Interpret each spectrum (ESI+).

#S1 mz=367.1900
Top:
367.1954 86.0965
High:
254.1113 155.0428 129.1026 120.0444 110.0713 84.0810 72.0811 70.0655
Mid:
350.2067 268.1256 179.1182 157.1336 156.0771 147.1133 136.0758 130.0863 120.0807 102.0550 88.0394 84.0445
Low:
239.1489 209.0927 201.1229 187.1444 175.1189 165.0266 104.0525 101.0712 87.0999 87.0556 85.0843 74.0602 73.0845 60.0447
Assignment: Small ions: 157.1336 C8H17N2O+, 136.0758 C8H10NO+, 130.0863 C6H12NO2+, 120.0807 C8H10N+, 110.0713 C5H8N3+, 102.0550 C4H8NO2+, 88.0394 C3H6NO2+, 86.0965 C5H12N+, 84.0810 C5H10N+, 84.0445 C4H6NO+, 72.0811 C4H10N+, 70.0655 C4H8N+. Often a marker: 136.0758 (tyrosine immonium), 120.0807 (phenylalanine immonium), 110.0713 (histidine immonium); isomers are possible. Retention time: 2.1 min.

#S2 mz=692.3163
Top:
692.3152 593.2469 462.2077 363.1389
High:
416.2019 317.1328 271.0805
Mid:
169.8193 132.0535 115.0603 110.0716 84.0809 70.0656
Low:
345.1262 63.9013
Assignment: Ion formula probably C28H47N9NaO8S+. Estimated probability 0.62. Retention time: 2.1 min.
Annotated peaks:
70.0656 C4H8N+
84.0809 C5H10N+
110.0716 C5H8N3+
132.0535 C5H7N3Na+
593.2469 C23H38N8NaO7S+ (loss of C5H9NO)
692.3152 C28H47N9NaO8S+ precursor

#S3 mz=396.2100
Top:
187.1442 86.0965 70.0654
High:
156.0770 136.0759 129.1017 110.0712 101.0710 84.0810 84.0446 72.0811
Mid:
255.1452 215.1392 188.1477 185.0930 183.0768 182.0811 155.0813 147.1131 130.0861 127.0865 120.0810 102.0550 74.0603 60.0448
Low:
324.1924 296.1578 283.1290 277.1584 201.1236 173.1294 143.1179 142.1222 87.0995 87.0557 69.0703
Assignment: C19H30N3O6+; most likely C19H29N3O6 as [M+H]+. No structure assigned. Class: Polypeptides. Estimated probability 0.97. Retention time: 2.1 min.
Annotated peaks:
60.0448 C2H6NO+
69.0703 C5H9+
70.0654 C4H8N+
72.0811 C4H10N+
74.0603 C3H8NO+
84.0446 C4H6NO+
84.0810 C5H10N+
86.0965 C5H12N+
101.0710 C4H9N2O+
102.0550 C4H8NO2+
110.0712 C5H8N3+
120.0810 C8H10N+
127.0865 C6H11N2O+
130.0861 C6H12NO2+
136.0759 C8H10NO+
142.1222 C8H16NO+
143.1179 C7H15N2O+
147.1131 C6H15N2O2+
155.0813 C7H11N2O2+
156.0770 C6H10N3O2+
173.1294 C8H17N2O2+
182.0811 C9H12NO3+
183.0768 C8H11N2O3+
185.0930 C8H13N2O3+
187.1442 C9H19N2O2+
215.1392 C10H19N2O3+
324.1924 C16H26N3O4+ (loss of C3H4O2)
Structure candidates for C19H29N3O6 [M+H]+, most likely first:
Leu-Thr-Tyr, CC(C)CC(N)C(=O)NC(C(=O)NC(Cc1ccc(O)cc1)C(=O)O)C(C)O (8%)
Thr-Leu-Tyr, CC(C)CC(NC(=O)C(N)C(C)O)C(=O)NC(Cc1ccc(O)cc1)C(=O)O (3%)
not listed (89%)

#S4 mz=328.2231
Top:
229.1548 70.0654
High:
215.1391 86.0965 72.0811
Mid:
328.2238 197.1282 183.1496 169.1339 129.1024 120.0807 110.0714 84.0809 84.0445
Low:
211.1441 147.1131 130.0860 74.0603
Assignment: [M+H]+ of C16H29N3O4; a weak lead is CCC(C)C(NC(=O)C1CCCN1C(=O)C(N)C(C)C)C(=O)O or something close to it. Estimated probability 0.52. Retention time: 2.1 min.
Annotated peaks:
70.0654 C4H8N+
72.0811 C4H10N+
84.0445 C4H6NO+
84.0809 C5H10N+
86.0965 C5H12N+
110.0714 C5H8N3+
120.0807 C8H10N+
130.0860 C6H12NO2+
147.1131 C6H15N2O2+
169.1339 C9H17N2O+
183.1496 C10H19N2O+
197.1282 C10H17N2O2+
211.1441 C11H19N2O2+
215.1391 C10H19N2O3+
229.1548 C11H21N2O3+ (loss of C5H9NO)
328.2238 C16H30N3O4+ precursor
Structure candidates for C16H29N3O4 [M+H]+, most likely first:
CCC(C)C(NC(=O)C1CCCN1C(=O)C(N)C(C)C)C(=O)O (32%)
Diprotin B, CC(C)CC(NC(=O)C1CCCN1C(=O)C(N)C(C)C)C(=O)O (21%)
Ile-Pro-Val, CCC(C)C(N)C(=O)N1CCCC1C(=O)NC(C(=O)O)C(C)C (4%)
not listed (43%)

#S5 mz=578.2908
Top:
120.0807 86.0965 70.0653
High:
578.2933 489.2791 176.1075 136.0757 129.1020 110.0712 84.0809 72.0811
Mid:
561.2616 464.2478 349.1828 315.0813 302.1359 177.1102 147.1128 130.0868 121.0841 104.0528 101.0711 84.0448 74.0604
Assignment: C24H41N7NaO8+; most likely C24H41N7O8 as [M+Na]+. No structure assigned. Another ion of the same compound would help confirm this. Estimated probability 0.82. Retention time: 2.1 min.
Annotated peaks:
70.0653 C4H8N+
72.0811 C4H10N+
74.0604 C3H8NO+
84.0448 C4H6NO+
84.0809 C5H10N+
86.0965 C5H12N+
101.0711 C4H9N2O+
110.0712 C5H8N3+
120.0807 C8H10N+
130.0868 C6H12NO2+
136.0757 C8H10NO+
147.1128 C6H15N2O2+
176.1075 C11H14NO+
489.2791 C22H38N6NaO5+ (loss of C2H3NO3)
561.2616 C24H38N6NaO8+ (loss of NH3)
578.2933 C24H41N7NaO8+ precursor

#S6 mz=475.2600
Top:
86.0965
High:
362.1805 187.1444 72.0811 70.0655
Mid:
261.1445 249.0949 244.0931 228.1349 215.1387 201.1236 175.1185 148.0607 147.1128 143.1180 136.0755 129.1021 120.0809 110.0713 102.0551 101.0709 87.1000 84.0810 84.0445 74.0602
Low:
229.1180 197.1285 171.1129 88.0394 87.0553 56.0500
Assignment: Small ions: 147.1128 C6H15N2O2+, 143.1180 C7H15N2O+, 120.0809 C8H10N+, 110.0713 C5H8N3+, 102.0551 C4H8NO2+, 101.0709 C4H9N2O+, 86.0965 C5H12N+, 84.0810 C5H10N+, 84.0445 C4H6NO+, 74.0602 C3H8NO+, 72.0811 C4H10N+, 70.0655 C4H8N+. Often a marker: 86.0965 (leucine or isoleucine immonium), 70.0655 (proline immonium); isomers are possible. Retention time: 2.1 min.

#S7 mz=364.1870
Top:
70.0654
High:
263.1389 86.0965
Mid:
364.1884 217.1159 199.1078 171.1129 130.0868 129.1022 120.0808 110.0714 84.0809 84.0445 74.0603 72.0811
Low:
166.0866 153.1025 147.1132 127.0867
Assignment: Likely Thr-Pro-Phe, CC(O)C(N)C(=O)N1CCCC1C(=O)NC(Cc1ccccc1)C(=O)O or a close isomer (C18H25N3O5, [M+H]+). Class: Polypeptides. Estimated probability 0.73. Retention time: 2.2 min.
Annotated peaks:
70.0654 C4H8N+
72.0811 C4H10N+
74.0603 C3H8NO+
84.0445 C4H6NO+
84.0809 C5H10N+
86.0965 C5H12N+
110.0714 C5H8N3+
120.0808 C8H10N+
130.0868 C6H12NO2+
166.0866 C9H12NO2+
171.1129 C8H15N2O2+
199.1078 C9H15N2O3+
263.1389 C14H19N2O3+
364.1884 C18H26N3O5+ precursor
Structure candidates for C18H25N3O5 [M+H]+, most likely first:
Thr-Pro-Phe, CC(O)C(N)C(=O)N1CCCC1C(=O)NC(Cc1ccccc1)C(=O)O (73%)
not listed (27%)

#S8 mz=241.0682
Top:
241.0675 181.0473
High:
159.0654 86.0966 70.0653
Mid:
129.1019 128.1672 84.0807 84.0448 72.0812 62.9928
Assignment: Precursor loses C2H4O2 to 181.0473. Small ions: 84.0448 C4H6NO+, 70.0653 C4H8N+. Often a marker: 70.0653 (proline immonium); isomers are possible. Retention time: 2.2 min.

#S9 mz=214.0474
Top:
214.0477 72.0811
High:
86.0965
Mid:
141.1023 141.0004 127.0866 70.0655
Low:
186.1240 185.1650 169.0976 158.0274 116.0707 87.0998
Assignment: Ion formula probably C10H9NNaO3+. Another ion of the same compound would help confirm this. Retention time: 2.2 min.

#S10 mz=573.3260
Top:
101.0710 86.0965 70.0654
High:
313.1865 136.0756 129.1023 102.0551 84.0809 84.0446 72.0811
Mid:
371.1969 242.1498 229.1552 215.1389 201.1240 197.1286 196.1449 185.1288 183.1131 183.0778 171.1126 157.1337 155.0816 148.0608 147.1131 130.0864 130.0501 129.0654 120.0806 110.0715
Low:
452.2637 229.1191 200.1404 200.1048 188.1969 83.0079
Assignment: C25H45N6O9+; most likely C25H44N6O9 as [M+H]+. No structure assigned. This scan alone may not settle the call. Estimated probability 0.71. Retention time: 2.2 min.
Annotated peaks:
70.0654 C4H8N+
72.0811 C4H10N+
84.0446 C4H6NO+
84.0809 C5H10N+
86.0965 C5H12N+
101.0710 C4H9N2O+
102.0551 C4H8NO2+
110.0715 C5H8N3+
120.0806 C8H10N+
129.0654 C5H9N2O2+
130.0501 C5H8NO3+
130.0864 C6H12NO2+
136.0756 C8H10NO+
147.1131 C6H15N2O2+
148.0608 C5H10NO4+
155.0816 C7H11N2O2+
157.1337 C8H17N2O+
171.1126 C8H15N2O2+
183.1131 C9H15N2O2+
185.1288 C9H17N2O2+
196.1449 C10H18N3O+
197.1286 C10H17N2O2+
201.1240 C9H17N2O3+
215.1389 C10H19N2O3+
229.1552 C11H21N2O3+
242.1498 C11H20N3O3+

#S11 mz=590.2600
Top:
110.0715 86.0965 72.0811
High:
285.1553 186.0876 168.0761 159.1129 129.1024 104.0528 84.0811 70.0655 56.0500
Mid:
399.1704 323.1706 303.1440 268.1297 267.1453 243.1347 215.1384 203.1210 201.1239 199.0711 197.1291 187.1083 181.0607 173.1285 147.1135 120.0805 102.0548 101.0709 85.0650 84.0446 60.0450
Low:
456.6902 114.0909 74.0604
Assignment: C26H36N7O9+; most likely C26H35N7O9 as [M+H]+. No structure assigned. This scan alone may not settle the call. Estimated probability 0.72. Retention time: 2.2 min.
Annotated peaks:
56.0500 C3H6N+
60.0450 C2H6NO+
70.0655 C4H8N+
72.0811 C4H10N+
74.0604 C3H8NO+
84.0446 C4H6NO+
84.0811 C5H10N+
85.0650 C5H9O+
86.0965 C5H12N+
101.0709 C4H9N2O+
102.0548 C4H8NO2+
110.0715 C5H8N3+
114.0909 C6H12NO+
120.0805 C8H10N+
147.1135 C6H15N2O2+
159.1129 C7H15N2O2+
168.0761 C7H10N3O2+
173.1285 C8H17N2O2+
181.0607 C8H9N2O3+
186.0876 C7H12N3O3+
187.1083 C8H15N2O3+
197.1291 C10H17N2O2+
199.0711 C8H11N2O4+
201.1239 C9H17N2O3+
215.1384 C10H19N2O3+

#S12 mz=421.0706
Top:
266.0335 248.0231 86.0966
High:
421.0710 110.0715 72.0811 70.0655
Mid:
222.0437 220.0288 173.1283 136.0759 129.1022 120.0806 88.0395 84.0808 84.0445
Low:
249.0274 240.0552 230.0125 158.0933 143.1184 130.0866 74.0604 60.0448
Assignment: Small ions: 136.0759 C8H10NO+, 120.0806 C8H10N+, 88.0395 C3H6NO2+, 86.0966 C5H12N+, 84.0808 C5H10N+, 84.0445 C4H6NO+, 72.0811 C4H10N+, 70.0655 C4H8N+. Often a marker: 86.0966 (leucine or isoleucine immonium), 84.0808 (lysine or pipecolate immonium), 70.0655 (proline immonium); isomers are possible. Tentative formulas, best first: C18H17N2O8S+ (91% of fragment height). Retention time: 2.2 min.

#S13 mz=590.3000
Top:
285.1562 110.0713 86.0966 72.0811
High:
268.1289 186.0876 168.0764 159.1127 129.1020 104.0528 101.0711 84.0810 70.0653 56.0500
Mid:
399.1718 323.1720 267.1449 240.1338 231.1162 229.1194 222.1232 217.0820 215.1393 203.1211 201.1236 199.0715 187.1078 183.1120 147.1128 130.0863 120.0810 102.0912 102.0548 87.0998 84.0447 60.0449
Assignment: Small ions: 168.0764 C7H10N3O2+, 147.1128 C6H15N2O2+, 120.0810 C8H10N+, 110.0713 C5H8N3+, 102.0548 C4H8NO2+, 101.0711 C4H9N2O+, 86.0966 C5H12N+, 84.0810 C5H10N+, 84.0447 C4H6NO+, 72.0811 C4H10N+, 70.0653 C4H8N+, 60.0449 C2H6NO+, 56.0500 C3H6N+. Often a marker: 110.0713 (histidine immonium), 86.0966 (leucine or isoleucine immonium), 84.0810 (lysine or pipecolate immonium); isomers are possible. Retention time: 2.2 min.

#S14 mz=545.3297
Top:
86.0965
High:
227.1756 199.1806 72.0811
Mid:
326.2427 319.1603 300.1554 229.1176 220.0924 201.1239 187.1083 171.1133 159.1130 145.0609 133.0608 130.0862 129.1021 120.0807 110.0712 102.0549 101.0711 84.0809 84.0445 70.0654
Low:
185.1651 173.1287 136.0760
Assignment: Ion formula probably C24H45N6O8+. Estimated probability 0.69. Retention time: 2.2 min.
Annotated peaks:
70.0654 C4H8N+
72.0811 C4H10N+
84.0445 C4H6NO+
84.0809 C5H10N+
86.0965 C5H12N+
101.0711 C4H9N2O+
102.0549 C4H8NO2+
110.0712 C5H8N3+
120.0807 C8H10N+
130.0862 C6H12NO2+
133.0608 C4H9N2O3+
136.0760 C8H10NO+
145.0609 C5H9N2O3+
159.1130 C7H15N2O2+
171.1133 C8H15N2O2+
173.1287 C8H17N2O2+
185.1651 C10H21N2O+
187.1083 C8H15N2O3+
199.1806 C11H23N2O+
201.1239 C9H17N2O3+
220.0924 C7H14N3O5+
227.1756 C12H23N2O2+
229.1176 C10H17N2O4+
300.1554 C13H22N3O5+
319.1603 C12H23N4O6+

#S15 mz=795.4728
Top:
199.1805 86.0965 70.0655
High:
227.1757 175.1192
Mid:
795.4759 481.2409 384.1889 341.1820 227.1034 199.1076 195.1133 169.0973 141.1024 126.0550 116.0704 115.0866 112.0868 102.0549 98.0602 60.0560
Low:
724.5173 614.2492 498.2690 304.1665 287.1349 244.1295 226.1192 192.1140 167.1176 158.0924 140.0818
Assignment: Ion formula probably C36H63N10O10+. Another ion of the same compound would help confirm this. Estimated probability 0.61. Retention time: 2.2 min.
Annotated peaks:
70.0655 C4H8N+
86.0965 C5H12N+
98.0602 C5H8NO+
102.0549 C4H8NO2+
112.0868 C5H10N3+
115.0866 C5H11N2O+
116.0704 C5H10NO2+
126.0550 C6H8NO2+
141.1024 C7H13N2O+
158.0924 C6H12N3O2+
167.1176 C9H15N2O+
169.0973 C8H13N2O2+
175.1192 C6H15N4O2+
195.1133 C10H15N2O2+
199.1076 C9H15N2O3+
199.1805 C11H23N2O+
227.1757 C12H23N2O2+
795.4759 C36H63N10O10+ precursor

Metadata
Source: Mus musculus
Instrument: Q Exactive
Study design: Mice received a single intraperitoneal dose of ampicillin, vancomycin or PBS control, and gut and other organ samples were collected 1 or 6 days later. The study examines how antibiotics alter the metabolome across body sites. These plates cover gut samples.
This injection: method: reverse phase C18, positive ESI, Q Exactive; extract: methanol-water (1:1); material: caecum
Study: ABX 3D Mouse Plates 1-16
Repository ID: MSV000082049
